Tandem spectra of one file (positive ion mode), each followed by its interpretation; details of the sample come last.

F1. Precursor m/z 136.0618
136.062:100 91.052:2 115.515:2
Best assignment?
Composition C5H6N5+; not identified further. A better scan would help confirm this. Observed at 193 s.

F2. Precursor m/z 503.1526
182.081:100[C9H12NO3+] 165.055:47[C9H9O3+] 136.075:33[C8H10NO+] 258.061:18[C10H12NO7+] 276.072:12[C10H14NO8+] 183.084:10 174.039:7[C6H8NO5+] 240.051:6[C10H10NO6+] 84.044:6[C4H6NO+] 286.056:5[C11H12NO8+] 147.042:5 123.043:5[C7H7O2+] 304.069:5 130.050:5[C5H8NO3+] 212.056:5[C9H10NO5+] 166.056:3 259.069:3 137.078:3 222.042:2 260.065:2 102.054:2
Best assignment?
Tentative composition C20H27N2O13+. Estimated probability 0.58. Observed at 147 s.
Candidates for C20H26N2O13 [M+H]+, with the chance of each: O=C(O)CCC(NC(=O)C(O)C(O)C(O)C(O)C(=O)O)C(=O)NC(Cc1ccc(O)cc1)C(=O)O (in silico), p=0.13 | other, p=0.87

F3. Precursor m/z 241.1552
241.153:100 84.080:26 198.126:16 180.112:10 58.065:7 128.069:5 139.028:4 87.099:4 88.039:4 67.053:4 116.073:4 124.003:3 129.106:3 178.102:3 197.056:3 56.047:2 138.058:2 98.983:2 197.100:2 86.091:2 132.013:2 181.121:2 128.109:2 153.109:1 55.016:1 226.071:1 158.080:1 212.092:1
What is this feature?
Tentative composition C12H21N2O3+. Observed at 235 s.

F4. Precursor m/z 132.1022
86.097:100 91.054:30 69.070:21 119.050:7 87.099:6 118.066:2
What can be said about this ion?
Mass differences fit CH2O2 to 86.097. Small ions: 86.097 C5H12N+, 69.070 C5H9+. Observed at 148 s.

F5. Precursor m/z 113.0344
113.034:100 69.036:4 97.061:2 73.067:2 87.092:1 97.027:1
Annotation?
Tentative composition C4H5N2O2+. Observed at 153 s.

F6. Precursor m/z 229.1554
229.155:100[precursor] 70.065:22[C4H8N+] 142.087:18[C7H12NO2+ loss of C4H9NO] 60.080:6[C3H10N+] 58.065:6[C3H8N+] 102.054:5[C4H8NO2+] 124.077:4 84.045:3[C4H6NO+] 71.067:3 143.090:2 68.049:2[C4H6N+] 76.020:2 152.074:2 115.059:2 58.034:2 141.101:2[C7H13N2O+ loss of C4H8O2] 96.074:2 86.097:1[C5H12N+] 112.111:1[C7H14N+] 67.052:1 116.065:1 165.103:1[C9H13N2O+ loss of C2H8O2] 186.042:1 183.105:1 155.111:1 129.019:1 97.013:1 147.029:1
Annotation?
Tentative composition C11H21N2O3+. Estimated probability 0.57. Observed at 185 s.

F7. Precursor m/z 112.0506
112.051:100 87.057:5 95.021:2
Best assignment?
Composition C4H6N3O+; not identified further. A better scan would help confirm this. Observed at 145 s.

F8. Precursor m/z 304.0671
84.045:100[C4H6NO+] 212.054:73[C9H10NO5+ loss of C2H4O4] 194.042:59 130.049:42[C5H8NO3+] 85.027:24 76.020:24 70.065:24[C4H8N+] 166.052:22 179.048:22 231.044:20 174.036:20 177.029:18 291.064:15 184.060:15[C8H10NO4+] 102.055:14[C4H8NO2+] 156.028:13 213.056:12 240.052:11 130.066:11 162.021:10 222.040:9[C10H8NO5+ loss of CH6O4] 142.030:8 131.056:8 161.041:8 180.029:8[C8H6NO4+] 103.058:8 153.070:8 138.022:8
Best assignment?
Composition C11H14NO9+; not identified further. Likely class: Carboxylic acids and derivatives. A better scan would help confirm this. Estimated probability 0.98. Observed at 138 s.
Candidates, with the chance of each: O=C(O)CCC(C(=O)O)N1C(=O)CC(O)(CC(=O)O)C1=O as [M+H]+, p=0.16 | O=C(O)CCC(NC(=O)CC(O)(CC(=O)O)C(=O)O)C(=O)O as [M+H-H2O]+, p=0.06 | other, p=0.78

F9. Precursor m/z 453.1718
132.102:100[C6H14NO2+] 86.096:64[C5H12N+] 258.060:34[C10H12NO7+] 240.049:28[C10H10NO6+] 212.054:17 84.043:16[C4H6NO+] 276.067:14 130.050:10[C5H8NO3+] 174.039:9[C6H8NO5+] 286.055:8 194.048:6 322.072:6 268.042:5 87.099:5 304.064:4 259.068:4 198.036:4 156.027:4 133.104:3 222.044:3 134.110:3 241.047:3 148.058:3 102.057:3 85.029:3 226.032:3 179.045:2 242.059:2
What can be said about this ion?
Tentative composition C17H29N2O12+. Likely class: Carboxylic acids and derivatives. Estimated probability 0.70. Observed at 149 s.

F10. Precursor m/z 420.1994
217.119:100 116.070:54[C5H10NO2+] 126.054:29[C6H8NO2+] 186.077:23[C8H12NO4+] 144.066:14[C6H10NO3+] 204.086:13[C8H14NO5+] 218.122:13 138.055:12[C7H8NO2+] 168.065:8[C8H10NO3+] 60.044:8[C2H6NO+] 84.045:7[C4H6NO+] 74.059:6[C3H8NO+] 117.074:6 96.044:4[C5H6NO+] 199.109:4 187.079:4 70.063:3 259.031:3 139.057:2
Which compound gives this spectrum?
C17H30N3O9+; most likely C17H29N3O9 as [M+H]+. No structure assigned. Likely class: Organooxygen compounds. Estimated probability 0.99. Observed at 138 s.
Candidates for C17H29N3O9 [M+H]+, with the chance of each: CC(=O)NC1C(OC(C)C(N)C(=O)N2CCCC2C(=O)O)OC(CO)C(O)C1O (in silico), p=0.20 | other, p=0.80

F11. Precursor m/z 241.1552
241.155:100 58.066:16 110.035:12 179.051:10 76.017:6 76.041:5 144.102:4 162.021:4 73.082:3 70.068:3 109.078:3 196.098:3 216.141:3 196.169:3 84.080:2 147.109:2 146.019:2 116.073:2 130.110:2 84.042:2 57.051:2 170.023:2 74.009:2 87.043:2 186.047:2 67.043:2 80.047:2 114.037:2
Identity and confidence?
Tentative composition C12H21N2O3+. Observed at 140 s.

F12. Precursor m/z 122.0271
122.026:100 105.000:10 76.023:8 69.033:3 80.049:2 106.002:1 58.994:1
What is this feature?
Composition C3H8NO2S+; not identified further. Observed at 230 s.

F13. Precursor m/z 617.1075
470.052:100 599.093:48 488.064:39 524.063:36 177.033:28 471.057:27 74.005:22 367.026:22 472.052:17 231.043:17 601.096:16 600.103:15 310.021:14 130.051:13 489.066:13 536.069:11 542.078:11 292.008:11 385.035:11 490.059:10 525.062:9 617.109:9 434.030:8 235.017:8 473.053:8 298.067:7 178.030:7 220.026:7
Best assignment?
Mass differences fit H2O to 599.093, C5H7NO3 to 488.064. Observed at 201 s.

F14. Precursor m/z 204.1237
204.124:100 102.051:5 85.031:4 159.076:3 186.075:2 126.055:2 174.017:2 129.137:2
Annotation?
Tentative composition C9H18NO4+. Observed at 184 s.

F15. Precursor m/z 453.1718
132.103:100[C6H14NO2+] 258.062:65 86.096:59[C5H12N+] 240.052:41[C13H8N2O3+•] 84.044:34[C4H6NO+] 276.072:28[C10H14NO8+] 212.055:24[C9H10NO5+] 286.056:13 304.063:12 130.050:12[C5H8NO3+] 174.040:12[C6H8NO5+] 222.041:11 194.045:10[C9H8NO4+] 133.104:7 277.073:6 259.066:6 241.054:5 85.029:5 268.042:4 322.076:4[C11H16NO10+] 156.030:3 102.053:3 198.039:3 87.101:3 148.059:3 213.060:2 223.045:2 278.079:2
Annotation?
Tentative composition C17H29N2O12+. Likely class: Carboxylic acids and derivatives. Estimated probability 0.70. Observed at 179 s.

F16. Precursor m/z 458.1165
137.046:100[C5H5N4O+] 258.062:15[C11H8N5O3+] 240.050:12[C10H10NO6+] 84.044:11[C4H6NO+] 276.073:9[C11H10N5O4+] 138.049:7 212.055:7[C9H10NO5+] 286.057:5[C11H12NO8+] 130.048:4 174.037:3 102.054:3 156.028:3 241.054:2 222.038:2 259.063:2 304.066:2
What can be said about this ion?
C16H20N5O11+; most likely C16H19N5O11 as [M+H]+. No structure assigned. Estimated probability 0.77. Observed at 136 s.

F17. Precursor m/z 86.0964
86.096:100[precursor] 69.070:15[C5H9+ loss of NH3] 57.058:11 58.066:4[C3H8N+ loss of C2H4] 56.050:3[C3H6N+ loss of C2H6] 60.986:3
Which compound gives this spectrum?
C5H12N+; most likely C5H11N as [M+H]+. No structure assigned. Estimated probability 0.80. Observed at 179 s.

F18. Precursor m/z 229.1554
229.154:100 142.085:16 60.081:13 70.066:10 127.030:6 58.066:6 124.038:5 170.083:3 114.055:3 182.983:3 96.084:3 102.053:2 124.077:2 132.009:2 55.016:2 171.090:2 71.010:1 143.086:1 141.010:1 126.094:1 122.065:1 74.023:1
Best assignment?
Composition C11H21N2O3+; not identified further. A better scan would help confirm this. Observed at 216 s.

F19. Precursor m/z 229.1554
229.155:100[precursor] 142.086:43[C7H12NO2+ loss of C4H9NO] 70.065:23[C4H8N+] 124.073:10 100.021:9 60.081:8[C3H10N+] 130.051:6[C5H8NO3+ loss of C6H13N] 129.019:5 58.063:4 170.083:3 143.090:3 165.106:2 114.078:2
Identity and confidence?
Tentative composition C11H21N2O3+. This spectrum alone may not be enough to confirm it. Estimated probability 0.84. Observed at 155 s.
Candidates for C11H20N2O3 [M]+, with the chance of each: Tmap, CC(C(=O)N1CCCC1C(=O)[O-])[N+](C)(C)C, p=0.49 | other, p=0.51

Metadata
Organism or sample type: Homo sapiens
Mass spectrometer: 6545 Q-TOF LC/MS
This injection: strain: A549; material: lung cancer cell lysate
Dataset: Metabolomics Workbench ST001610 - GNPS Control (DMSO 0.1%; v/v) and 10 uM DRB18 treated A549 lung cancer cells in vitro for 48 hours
